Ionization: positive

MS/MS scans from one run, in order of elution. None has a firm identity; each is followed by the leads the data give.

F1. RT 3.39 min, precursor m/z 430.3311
83.0857 3 C6H11+
95.0855 3 C7H11+
100.0758 5 C5H10NO+
119.0857 3 C9H11+
126.0915 4 C7H12NO+
128.0708 30 C6H10NO2+
140.1074 3 C8H14NO+
161.1326 4 C12H17+
180.1021 4 C10H14NO2+
430.3314 100 C27H44NO3+ (precursor)
-> Composition C27H44NO3+; not identified further. A better scan would help confirm this. (p = 0.95)

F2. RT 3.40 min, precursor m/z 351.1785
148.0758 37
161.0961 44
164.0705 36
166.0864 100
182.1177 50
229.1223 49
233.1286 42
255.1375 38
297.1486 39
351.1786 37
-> Best ion formula, uncertain: C17H28NaO6+. A better scan would help confirm this.

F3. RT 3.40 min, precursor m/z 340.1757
55.0547 18 C4H7+
83.0856 31 C6H11+
126.0916 100 C7H12NO+
127.0949 9
137.0602 5 C8H9O2+
165.0546 6 C9H9O3+ (C8H17NO3 lost)
194.1180 2
197.0815 7 C10H13O4+ (C7H13NO2 lost)
245.1172 2
340.1748 5 C17H26NO6+ (precursor)
-> Best ion formula, uncertain: C17H26NO6+. (p = 0.86)

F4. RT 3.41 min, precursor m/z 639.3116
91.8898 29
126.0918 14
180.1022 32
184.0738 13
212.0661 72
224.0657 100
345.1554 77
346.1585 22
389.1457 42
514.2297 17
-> Fragments with one fitting formula: 126.0918 C7H12NO+.

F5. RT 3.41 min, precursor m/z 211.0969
95.0491 6 C6H7O+ (C5H8O3 lost)
95.0855 5 C7H11+ (C4H4O4 lost)
105.0336 57 C7H5O+ (C4H10O3 lost)
107.0856 6 C8H11+ (C3H4O4 lost)
109.1013 13 C8H13+ (C3H2O4 lost)
119.0857 5 C9H11+ (C2H4O4 lost)
135.1171 12
149.0598 100 C9H9O2+ (C2H6O2 lost)
150.0632 9
175.1482 5
-> Tentatively 2-(2-Hydroxyethoxy)ethyl benzoate, O=C(OCCOCCO)c1ccccc1 (C11H14O4, [M+H]+). (p = 0.65).
Possible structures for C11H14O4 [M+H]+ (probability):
2-(2-Hydroxyethoxy)ethyl benzoate, O=C(OCCOCCO)c1ccccc1: 65%
not listed: 35%

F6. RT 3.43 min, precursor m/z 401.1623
97.0648 18 C6H9O+
99.0441 16 C5H7O2+
167.0708 17 C9H11O3+
276.1232 37
280.0893 18 C18H15ClN+ (C4H11NO3 lost)
312.1150 49 C19H19ClNO+ (C3H7NO2 lost)
330.1092 19
355.1208 76 C20H20ClN2O2+ (C2H6O lost)
357.1181 17
401.1627 100 C22H26ClN2O3+ (precursor)
-> Ion C22H26ClN2O3+, likely [M+H]+ of C22H25ClN2O3; structure open. (p = 0.74).
Possible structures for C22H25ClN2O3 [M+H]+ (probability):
CCOC(=O)N1CCC(C2(O)c3ccc(Cl)cc3CCc3cccnc32)CC1: 39%
CCOC(=O)N1CCC(C2c3ccc(Cl)cc3CC(O)c3cccnc32)CC1: 3%
CCOC(=O)N1CCC(O)(C2c3ccc(Cl)cc3CCc3cccnc32)CC1: 3%
not listed: 55%

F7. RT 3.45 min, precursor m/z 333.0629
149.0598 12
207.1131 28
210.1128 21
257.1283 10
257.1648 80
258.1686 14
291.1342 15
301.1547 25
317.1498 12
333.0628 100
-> Composition C12H14N4NaO4S+; not identified further. Another ion of the same compound would help confirm this. Some main peaks are unassigned, so the spectrum may be mixed.

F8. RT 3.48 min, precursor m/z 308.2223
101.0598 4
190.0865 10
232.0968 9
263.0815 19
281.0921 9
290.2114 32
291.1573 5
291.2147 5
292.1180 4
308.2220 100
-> Composition C18H30NO3+; not identified further.
